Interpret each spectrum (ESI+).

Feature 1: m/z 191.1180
#1 (103.0528 4) (C8H7+ (C3H8N2O lost))
#2 (130.0644 100) (C9H8N+ (C2H7NO lost))
#3 (131.0743 7)
#4 (132.0791 8)
#5 (143.0732 4)
#6 (156.0790 12)
#7 (166.9931 3)
#8 (174.0905 25) (C11H12NO+ (NH3 lost))
#9 (176.0917 4)
#10 (181.9483 3)
#11 (191.1171 17) (C11H15N2O+ precursor)
ID: Tentatively Tryptophanol, NC(CO)Cc1c[nH]c2ccccc12 (C11H14N2O, [M+H]+). Likely class: Indoles and derivatives. Retention 1.1 min.
Possible structures for C11H14N2O [M+H]+ (probability): Tryptophanol, NC(CO)Cc1c[nH]c2ccccc12: 0.70; not listed: 0.30

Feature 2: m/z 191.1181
#1 (121.9660 4)
#2 (130.0639 100) (C9H8N+ indolylmethyl (quinolinium))
#3 (131.0651 4)
#4 (132.0831 10)
#5 (174.0909 26) (C11H12NO+ (NH3 lost))
ID: Likely Tryptophanol, NC(CO)Cc1c[nH]c2ccccc12 (C11H14N2O, [M+H]+). Likely class: Indoles and derivatives. Retention 1.1 min.
Possible structures for C11H14N2O [M+H]+ (probability): Tryptophanol, NC(CO)Cc1c[nH]c2ccccc12: 0.71; not listed: 0.29

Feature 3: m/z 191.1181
#1 (130.0236 4)
#2 (130.0647 100) (C9H8N+ (C2H7NO lost))
#3 (131.0655 8)
#4 (132.0792 20)
#5 (143.0729 4)
#6 (144.0690 3)
#7 (144.0855 8)
#8 (144.9932 4)
#9 (167.0313 6)
#10 (167.9781 4)
#11 (174.0913 29) (C11H12NO+ (NH3 lost))
#12 (191.1160 11) (C11H15N2O+ precursor)
ID: C11H15N2O+; most likely C11H14N2O as [M+H]+. No structure assigned. A better scan would help confirm this. Retention 1.1 min.
Possible structures for C11H14N2O [M+H]+ (probability): Tryptophanol, NC(CO)Cc1c[nH]c2ccccc12: 0.05; OCC1NC2CNc3ccccc3C12 (in silico): 0.04; 2-Methyl-5-hydroxytryptamine, Cc1[nH]c2ccc(O)cc2c1CCN: 0.04; not listed: 0.87

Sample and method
Organism or sample type: Homo sapiens
Mass spectrometer: maXis
Study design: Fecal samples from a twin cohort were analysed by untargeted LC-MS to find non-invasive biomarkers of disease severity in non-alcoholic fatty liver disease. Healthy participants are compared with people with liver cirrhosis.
Run details: method: reverse phase C18, ESI positive, maXis II; extract: methanol-water (1:1); clinical group: healthy; material: feces
Study: twin study
Repository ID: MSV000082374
